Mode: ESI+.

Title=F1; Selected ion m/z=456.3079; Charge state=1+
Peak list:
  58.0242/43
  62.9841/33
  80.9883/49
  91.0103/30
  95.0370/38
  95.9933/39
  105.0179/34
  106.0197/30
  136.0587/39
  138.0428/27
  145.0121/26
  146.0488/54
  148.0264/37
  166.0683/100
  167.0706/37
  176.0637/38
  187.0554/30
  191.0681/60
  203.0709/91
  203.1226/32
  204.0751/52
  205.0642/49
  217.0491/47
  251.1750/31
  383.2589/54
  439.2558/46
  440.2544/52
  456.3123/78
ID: Best ion formula, uncertain: C21H47NO7P+. This ion alone may not settle the call. Retention 3.3 min.

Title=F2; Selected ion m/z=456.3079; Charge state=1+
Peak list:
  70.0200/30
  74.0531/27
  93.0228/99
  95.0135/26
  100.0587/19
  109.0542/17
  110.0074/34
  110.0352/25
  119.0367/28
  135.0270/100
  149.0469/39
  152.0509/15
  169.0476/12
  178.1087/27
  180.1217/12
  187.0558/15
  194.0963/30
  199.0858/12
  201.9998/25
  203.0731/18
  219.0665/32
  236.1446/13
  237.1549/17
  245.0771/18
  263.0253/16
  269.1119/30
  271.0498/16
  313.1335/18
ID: Best ion formula, uncertain: C21H47NO7P+. This ion alone may not settle the call. Retention 3.3 min.

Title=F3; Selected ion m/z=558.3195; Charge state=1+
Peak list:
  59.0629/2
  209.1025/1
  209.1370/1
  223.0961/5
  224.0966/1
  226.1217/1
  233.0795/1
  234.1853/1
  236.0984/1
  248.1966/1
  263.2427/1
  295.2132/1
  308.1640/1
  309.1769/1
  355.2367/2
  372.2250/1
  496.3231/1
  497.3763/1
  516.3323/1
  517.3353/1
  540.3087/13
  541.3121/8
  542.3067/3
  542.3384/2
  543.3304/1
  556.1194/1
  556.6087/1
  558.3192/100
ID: Precursor loses H2O to 540.3087. Ranked ion formulas (unconfirmed): C28H49NO8P+, score 0.58. Top candidate: [M+H]+ of C28H48NO8P. If C28H49NO8P+: peaks explained: 540.3087 C28H47NO7P+, 355.2367 C20H36O3P+, 308.1640 C13H27NO5P+, 234.1853 C15H24NO+, 223.0961 C12H15O4+, 209.1370 C9H21O5+. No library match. Retention 3.3 min.

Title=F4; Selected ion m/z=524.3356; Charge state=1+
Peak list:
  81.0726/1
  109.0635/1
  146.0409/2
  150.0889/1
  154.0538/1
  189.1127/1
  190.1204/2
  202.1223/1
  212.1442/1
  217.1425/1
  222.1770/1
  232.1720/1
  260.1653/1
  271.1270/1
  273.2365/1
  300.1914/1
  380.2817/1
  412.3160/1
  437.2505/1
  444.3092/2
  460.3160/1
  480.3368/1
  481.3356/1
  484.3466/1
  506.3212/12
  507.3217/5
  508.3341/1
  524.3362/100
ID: Likely formula C30H47NO5 ([M+Na]+, ion C30H47NNaO5+). This ion alone may not settle the call. Retention 3.3 min.
Peak formulas, by exact mass: 146.0409 C3H9NNaO4+ | 150.0889 C7H13NNaO+ | 189.1127 C9H17O4+ | 190.1204 C10H17NNaO+ | 202.1223 C13H16NO+ | 212.1442 C15H18N+ | 217.1425 C11H21O4+ | 260.1653 C16H22NO2+ | 300.1914 C17H27NNaO2+ | 380.2817 C22H38NO4+ | 412.3160 C25H43NNaO2+ | 460.3160 C29H43NNaO2+ (loss of CH2O2 + H2O) | 506.3212 C30H45NNaO4+ (loss of H2O) | 524.3362 C30H47NNaO5+ (precursor)

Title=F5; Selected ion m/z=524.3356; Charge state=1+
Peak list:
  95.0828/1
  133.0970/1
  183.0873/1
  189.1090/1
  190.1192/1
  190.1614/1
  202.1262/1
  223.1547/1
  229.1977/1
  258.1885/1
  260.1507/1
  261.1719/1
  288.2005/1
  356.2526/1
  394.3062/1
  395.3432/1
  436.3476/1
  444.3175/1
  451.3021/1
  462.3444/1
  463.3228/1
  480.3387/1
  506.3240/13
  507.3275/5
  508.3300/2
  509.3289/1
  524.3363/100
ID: Likely formula C30H47NO5 ([M+Na]+, ion C30H47NNaO5+). This ion alone may not settle the call. Retention 3.3 min.
Peak formulas, by exact mass: 190.1192 C10H17NNaO+ | 223.1547 C10H23O5+ | 260.1507 C12H22NO5+ | 506.3240 C30H45NNaO4+ (loss of H2O) | 524.3363 C30H47NNaO5+ (precursor)

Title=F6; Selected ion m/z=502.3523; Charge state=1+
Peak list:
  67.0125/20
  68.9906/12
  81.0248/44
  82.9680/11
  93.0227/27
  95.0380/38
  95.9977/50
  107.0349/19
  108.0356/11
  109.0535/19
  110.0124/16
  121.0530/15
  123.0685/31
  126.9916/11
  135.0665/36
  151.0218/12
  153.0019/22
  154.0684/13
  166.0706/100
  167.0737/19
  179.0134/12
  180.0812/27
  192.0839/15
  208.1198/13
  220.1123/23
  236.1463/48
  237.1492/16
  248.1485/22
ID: Best ion formula, uncertain: C30H48NO5+. This scan alone may not settle the call. Retention 3.3 min.

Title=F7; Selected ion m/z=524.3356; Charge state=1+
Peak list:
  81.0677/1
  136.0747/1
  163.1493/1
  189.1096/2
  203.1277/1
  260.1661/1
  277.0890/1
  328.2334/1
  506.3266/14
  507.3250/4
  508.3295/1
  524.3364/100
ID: Likely formula C30H47NO5 ([M+Na]+, ion C30H47NNaO5+). This ion alone may not settle the call. Retention 3.3 min.
Peak formulas, by exact mass: 136.0747 C8H10NO+ | 163.1493 C12H19+ | 203.1277 C10H19O4+ | 260.1661 C16H22NO2+ | 506.3266 C30H45NNaO4+ (loss of H2O) | 524.3364 C30H47NNaO5+ (precursor)

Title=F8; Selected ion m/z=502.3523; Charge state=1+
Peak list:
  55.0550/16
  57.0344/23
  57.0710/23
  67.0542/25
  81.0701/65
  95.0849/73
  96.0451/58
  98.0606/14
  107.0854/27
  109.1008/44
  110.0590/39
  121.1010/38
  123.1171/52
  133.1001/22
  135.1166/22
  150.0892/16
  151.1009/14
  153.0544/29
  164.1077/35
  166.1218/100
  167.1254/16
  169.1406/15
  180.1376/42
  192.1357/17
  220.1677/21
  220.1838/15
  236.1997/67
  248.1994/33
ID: Best ion formula, uncertain: C30H48NO5+. Retention 3.3 min.
Peak formulas, by exact mass: 55.0550 C4H7+ | 57.0344 C3H5O+ | 57.0710 C4H9+ | 67.0542 C5H7+ | 81.0701 C6H9+ | 95.0849 C7H11+ | 96.0451 C5H6NO+ | 98.0606 C5H8NO+ | 107.0854 C8H11+ | 109.1008 C8H13+ | 110.0590 C6H8NO+ | 121.1010 C9H13+ | 123.1171 C9H15+ | 133.1001 C10H13+ | 135.1166 C10H15+ | 153.0544 C8H9O3+ | 164.1077 C10H14NO+ | 166.1218 C10H16NO+ | 180.1376 C11H18NO+ | 220.1677 C14H22NO+ | 236.1997 C15H26NO+ | 248.1994 C16H26NO+

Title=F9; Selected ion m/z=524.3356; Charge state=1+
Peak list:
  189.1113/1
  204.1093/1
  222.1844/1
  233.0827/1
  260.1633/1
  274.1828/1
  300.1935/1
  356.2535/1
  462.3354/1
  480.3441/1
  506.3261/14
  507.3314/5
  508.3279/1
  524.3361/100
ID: Likely formula C30H47NO5 ([M+Na]+, ion C30H47NNaO5+). This ion alone may not settle the call. Retention 3.4 min.
Peak formulas, by exact mass: 189.1113 C9H17O4+ | 356.2535 C21H35NNaO2+ | 462.3354 C29H45NNaO2+ (loss of CH2O3) | 480.3441 C29H47NNaO3+ (loss of CO2) | 506.3261 C30H45NNaO4+ (loss of H2O) | 524.3361 C30H47NNaO5+ (precursor)

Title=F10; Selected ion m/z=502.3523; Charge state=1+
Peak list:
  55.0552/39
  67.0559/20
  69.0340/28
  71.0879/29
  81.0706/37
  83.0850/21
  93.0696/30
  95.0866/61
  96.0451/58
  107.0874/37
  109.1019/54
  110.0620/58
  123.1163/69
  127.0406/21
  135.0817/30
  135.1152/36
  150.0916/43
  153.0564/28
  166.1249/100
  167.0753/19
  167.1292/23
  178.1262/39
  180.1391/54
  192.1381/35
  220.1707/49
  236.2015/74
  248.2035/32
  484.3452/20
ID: Likely formula C30H47NO5 ([M+H]+, ion C30H48NO5+). Retention 3.4 min.
Peak formulas, by exact mass: 55.0552 C4H7+ | 69.0340 C4H5O+ | 81.0706 C6H9+ | 83.0850 C6H11+ | 93.0696 C7H9+ | 95.0866 C7H11+ | 96.0451 C5H6NO+ | 109.1019 C8H13+ | 123.1163 C9H15+ | 135.0817 C9H11O+ | 135.1152 C10H15+ | 150.0916 C9H12NO+ | 180.1391 C11H18NO+ | 192.1381 C12H18NO+ | 220.1707 C14H22NO+ | 236.2015 C15H26NO+ | 484.3452 C30H46NO4+ (loss of H2O)

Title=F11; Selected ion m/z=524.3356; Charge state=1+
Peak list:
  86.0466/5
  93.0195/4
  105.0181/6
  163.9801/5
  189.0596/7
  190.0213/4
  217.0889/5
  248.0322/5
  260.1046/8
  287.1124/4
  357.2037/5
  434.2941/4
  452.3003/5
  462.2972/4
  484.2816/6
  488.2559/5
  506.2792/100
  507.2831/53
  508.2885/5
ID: Best ion formula, uncertain: C30H47NNaO5+. This ion alone may not settle the call. Retention 3.4 min.

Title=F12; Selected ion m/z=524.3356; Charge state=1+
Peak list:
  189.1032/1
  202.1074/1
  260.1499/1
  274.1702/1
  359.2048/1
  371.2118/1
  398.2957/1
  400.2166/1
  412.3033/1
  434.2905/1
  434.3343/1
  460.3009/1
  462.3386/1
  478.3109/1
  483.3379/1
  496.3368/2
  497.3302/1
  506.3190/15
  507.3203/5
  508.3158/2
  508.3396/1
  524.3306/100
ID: Likely formula C30H47NO5 ([M+Na]+, ion C30H47NNaO5+). This ion alone may not settle the call. Retention 3.4 min.
Peak formulas, by exact mass: 202.1074 C9H16NO4+ | 496.3368 C29H47NNaO4+ (loss of CO) | 506.3190 C30H45NNaO4+ (loss of H2O) | 524.3306 C30H47NNaO5+ (precursor)

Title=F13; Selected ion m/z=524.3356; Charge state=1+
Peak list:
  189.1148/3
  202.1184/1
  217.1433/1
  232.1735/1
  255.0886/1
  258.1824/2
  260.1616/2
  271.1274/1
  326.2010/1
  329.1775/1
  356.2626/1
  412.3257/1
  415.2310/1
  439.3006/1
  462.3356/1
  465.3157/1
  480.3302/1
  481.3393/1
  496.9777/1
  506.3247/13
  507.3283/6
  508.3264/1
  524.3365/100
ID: Likely formula C30H47NO5 ([M+Na]+, ion C30H47NNaO5+). This ion alone may not settle the call. Retention 3.4 min.
Peak formulas, by exact mass: 202.1184 C11H17NNaO+ | 217.1433 C11H21O4+ | 258.1824 C15H25NNaO+ | 260.1616 C14H23NNaO2+ | 462.3356 C29H45NNaO2+ (loss of CH2O3) | 506.3247 C30H45NNaO4+ (loss of H2O) | 524.3365 C30H47NNaO5+ (precursor)

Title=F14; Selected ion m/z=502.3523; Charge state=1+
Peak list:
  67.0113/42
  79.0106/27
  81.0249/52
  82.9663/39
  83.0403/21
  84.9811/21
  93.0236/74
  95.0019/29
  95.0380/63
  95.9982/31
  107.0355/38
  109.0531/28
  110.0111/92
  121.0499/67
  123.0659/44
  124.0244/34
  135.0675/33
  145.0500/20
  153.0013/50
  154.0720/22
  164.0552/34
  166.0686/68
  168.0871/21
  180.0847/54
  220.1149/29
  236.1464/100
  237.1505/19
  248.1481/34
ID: Best ion formula, uncertain: C30H48NO5+. This scan alone may not settle the call. Much of the strong signal is not assigned to this ion. Retention 3.4 min.

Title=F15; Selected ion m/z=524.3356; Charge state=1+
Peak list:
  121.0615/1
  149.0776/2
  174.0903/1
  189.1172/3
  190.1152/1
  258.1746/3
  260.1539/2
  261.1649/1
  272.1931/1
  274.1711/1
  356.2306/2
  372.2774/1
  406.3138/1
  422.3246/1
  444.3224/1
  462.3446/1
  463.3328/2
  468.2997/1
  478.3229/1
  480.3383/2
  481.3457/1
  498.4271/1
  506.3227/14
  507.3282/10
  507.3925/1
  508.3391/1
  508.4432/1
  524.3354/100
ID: Best ion formula, uncertain: C30H47NNaO5+. This ion alone may not settle the call. Retention 3.4 min.
Peak formulas, by exact mass: 121.0615 C6H10NaO+ | 261.1649 C20H21+ | 444.3224 C29H43NNaO+ (loss of CH4O4) | 506.3227 C30H45NNaO4+ (loss of H2O) | 524.3354 C30H47NNaO5+ (precursor)

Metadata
Organism listed for the study: Marine sponges, algae and tunicates
Study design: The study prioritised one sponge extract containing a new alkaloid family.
Extract: n-BuOH partition of EtOH extract
Material: marine sponge n-BuOH extract
Method: UPLC-QTOF MS/MS, Agilent 6545
Dataset: Marine Specimens Lab
Repository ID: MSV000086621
